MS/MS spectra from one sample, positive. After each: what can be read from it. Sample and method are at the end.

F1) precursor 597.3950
81.0702(17) (C6H9+)
93.0701(16) (C7H9+)
95.0857(18) (C7H11+)
105.0701(18) (C8H9+)
107.0858(20) (C8H11+)
109.1014(17) (C8H13+)
119.0857(18) (C9H11+)
121.1014(20) (C9H13+)
123.1171(13) (C9H15+)
133.1014(13) (C10H13+)
135.1170(10) (C10H15+)
147.1171(17) (C11H15+)
149.1330(10) (C11H17+)
203.1800(23) (C15H23+)
259.0964(11) (C15H15O4+)
461.2702(10) (C30H37O4+ (loss of C10H16))
529.3323(11) (C35H45O4+ (loss of C5H8))
597.3944(100) (C40H53O4+ precursor)
-> Tentative composition C40H53O4+. Estimated probability 0.78. Observed at 13.2 min.

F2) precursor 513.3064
73.0289(21) (C3H5O2+)
79.0545(26) (C6H7+)
81.0702(100) (C6H9+)
83.0858(28) (C6H11+)
85.0287(52) (C4H5O2+)
93.0701(33) (C7H9+)
95.0856(82) (C7H11+)
97.0287(21) (C5H5O2+)
107.0857(24) (C8H11+)
109.1014(39) (C8H13+)
121.1014(24) (C9H13+)
123.1169(23) (C9H15+)
133.1016(22) (C10H13+)
135.1171(20) (C10H15+)
141.0184(28) (C6H5O4+)
263.2369(33) (C18H31O+)
337.2736(52) (C21H37O3+ (loss of C6H8O6))
447.3470(21)
-> Tentatively CCCCCCCCC=CCCCCCCCC(=O)OCC(O)COC(=O)CC(O)(CC(=O)O)C(=O)O or a related isomer (C27H46O10, [M+H-H2O]+). Likely class: Fatty Acyls. Estimated probability 0.51. Observed at 13.3 min.

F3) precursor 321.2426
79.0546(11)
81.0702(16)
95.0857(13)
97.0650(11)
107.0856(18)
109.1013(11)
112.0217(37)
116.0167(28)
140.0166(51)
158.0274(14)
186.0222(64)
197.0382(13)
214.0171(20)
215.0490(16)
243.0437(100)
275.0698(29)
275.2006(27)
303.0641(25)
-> Ion formula C20H33O3+; adduct and structure open. Some main peaks are unassigned, so the spectrum may be mixed. Observed at 13.3 min.

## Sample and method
Source given for the study: Solanum lycopersicum
Mass spectrometer: Q Exactive
Study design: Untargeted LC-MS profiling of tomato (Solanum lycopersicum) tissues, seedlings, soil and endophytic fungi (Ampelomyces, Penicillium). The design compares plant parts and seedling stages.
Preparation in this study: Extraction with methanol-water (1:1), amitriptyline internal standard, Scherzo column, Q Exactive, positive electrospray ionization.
Sample metadata: extract: methanol-water (1:1); method: Scherzo column, positive ESI, Q Exactive
Study: Tomato Endophyte Positive Mode
Tags: Tomato, Endophyte
Accession: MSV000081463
